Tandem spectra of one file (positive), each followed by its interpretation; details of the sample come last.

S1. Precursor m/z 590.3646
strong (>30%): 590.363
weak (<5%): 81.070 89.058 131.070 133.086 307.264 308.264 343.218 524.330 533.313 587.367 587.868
Fragments with one fitting formula: 131.070 C6H11O3+, 81.070 C6H9+. Formula: undetermined. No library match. Observed at 6.7 min.

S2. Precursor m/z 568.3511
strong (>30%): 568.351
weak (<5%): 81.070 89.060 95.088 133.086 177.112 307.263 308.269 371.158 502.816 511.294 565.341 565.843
Fragments with one fitting formula: 133.086 C6H13O3+, 89.060 C4H9O2+, 81.070 C6H9+. Possible markers: 89.060 (polyethylene glycol unit). Formula: undetermined. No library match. Observed at 6.7 min.

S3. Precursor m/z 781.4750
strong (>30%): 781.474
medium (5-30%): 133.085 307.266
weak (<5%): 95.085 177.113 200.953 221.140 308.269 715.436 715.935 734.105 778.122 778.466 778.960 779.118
Ion formula probably C42H69O13+. This scan alone may not settle the call. Observed at 6.6 min.

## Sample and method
Source given for the study: Marine Sediment
Instrument: impact
Extract: 50% methanol
Method: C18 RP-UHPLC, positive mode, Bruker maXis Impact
Material: marine reef sediment
Title: SEED Sediment Samples Dec 2018
Tags: Marine Sediment, Reef, Soil
